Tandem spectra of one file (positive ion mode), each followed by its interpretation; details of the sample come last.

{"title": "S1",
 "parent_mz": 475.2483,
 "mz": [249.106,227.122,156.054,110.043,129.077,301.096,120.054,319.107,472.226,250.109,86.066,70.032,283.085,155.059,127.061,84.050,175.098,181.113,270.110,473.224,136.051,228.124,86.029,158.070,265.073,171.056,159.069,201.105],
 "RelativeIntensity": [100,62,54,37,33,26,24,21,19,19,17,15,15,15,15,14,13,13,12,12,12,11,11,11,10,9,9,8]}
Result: Not annotated. It comes off at 121 s.

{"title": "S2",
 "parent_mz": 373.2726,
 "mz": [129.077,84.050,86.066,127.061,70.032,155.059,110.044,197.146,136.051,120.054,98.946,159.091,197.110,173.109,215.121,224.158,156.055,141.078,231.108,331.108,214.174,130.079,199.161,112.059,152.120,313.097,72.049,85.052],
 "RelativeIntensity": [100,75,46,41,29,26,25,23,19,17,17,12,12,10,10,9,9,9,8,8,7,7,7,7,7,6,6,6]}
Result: Small ions: 159.091 C10H11N2+, 156.055 C9H6N3+. It comes off at 92 s.

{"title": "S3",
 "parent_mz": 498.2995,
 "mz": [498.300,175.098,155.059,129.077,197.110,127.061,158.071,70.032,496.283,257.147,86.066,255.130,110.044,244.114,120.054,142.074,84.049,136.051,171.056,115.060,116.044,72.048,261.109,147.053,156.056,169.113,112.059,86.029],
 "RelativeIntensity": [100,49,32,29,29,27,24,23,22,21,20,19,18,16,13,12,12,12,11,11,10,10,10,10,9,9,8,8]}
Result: Small ions: 158.071 C9H8N3+, 156.056 C9H6N3+. It comes off at 139 s.

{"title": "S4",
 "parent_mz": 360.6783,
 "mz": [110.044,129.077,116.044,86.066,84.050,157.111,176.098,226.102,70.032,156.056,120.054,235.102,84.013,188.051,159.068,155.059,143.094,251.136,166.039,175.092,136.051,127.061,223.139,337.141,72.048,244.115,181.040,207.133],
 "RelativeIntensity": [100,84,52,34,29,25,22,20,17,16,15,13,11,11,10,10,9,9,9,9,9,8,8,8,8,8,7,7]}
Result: Small ions: 156.056 C9H6N3+. It comes off at 71 s.

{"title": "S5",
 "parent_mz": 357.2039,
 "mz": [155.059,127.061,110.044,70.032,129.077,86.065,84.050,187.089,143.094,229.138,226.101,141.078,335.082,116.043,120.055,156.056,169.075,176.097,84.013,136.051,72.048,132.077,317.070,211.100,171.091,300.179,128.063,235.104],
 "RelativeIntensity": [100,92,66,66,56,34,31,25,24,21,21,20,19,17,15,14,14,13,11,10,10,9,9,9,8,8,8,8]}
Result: Small ions: 171.091 C11H11N2+. It comes off at 80 s.

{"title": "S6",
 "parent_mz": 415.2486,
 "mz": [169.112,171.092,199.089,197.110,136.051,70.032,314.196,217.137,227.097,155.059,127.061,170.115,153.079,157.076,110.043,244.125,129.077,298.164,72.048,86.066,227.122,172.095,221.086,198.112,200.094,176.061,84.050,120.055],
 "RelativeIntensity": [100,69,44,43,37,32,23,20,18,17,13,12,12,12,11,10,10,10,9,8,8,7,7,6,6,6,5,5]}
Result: Small ions: 171.092 C11H11N2+, 157.076 C10H9N2+. It comes off at 108 s.

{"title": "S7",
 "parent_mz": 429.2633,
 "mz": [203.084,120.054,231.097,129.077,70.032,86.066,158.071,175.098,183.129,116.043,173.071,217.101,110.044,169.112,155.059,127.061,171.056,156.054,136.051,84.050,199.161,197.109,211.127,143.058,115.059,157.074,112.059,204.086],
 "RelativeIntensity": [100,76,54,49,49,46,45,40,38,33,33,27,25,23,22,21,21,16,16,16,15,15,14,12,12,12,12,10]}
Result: Small ions: 158.071 C9H8N3+. It comes off at 97 s.

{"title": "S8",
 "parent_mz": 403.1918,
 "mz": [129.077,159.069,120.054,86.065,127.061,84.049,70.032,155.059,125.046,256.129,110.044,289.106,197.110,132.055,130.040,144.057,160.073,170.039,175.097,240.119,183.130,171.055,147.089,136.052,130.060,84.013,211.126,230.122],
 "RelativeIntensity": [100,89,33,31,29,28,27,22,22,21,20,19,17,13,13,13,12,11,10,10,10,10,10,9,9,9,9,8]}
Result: Small ions: 132.055 C7H6N3+, 130.040 C7H4N3+. It comes off at 93 s.

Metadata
Species: Paenibacillus
Mass spectrometer: impact HD
Medium: Nutrient Broth
Time: 48 h
Material: bacterial culture extract
Data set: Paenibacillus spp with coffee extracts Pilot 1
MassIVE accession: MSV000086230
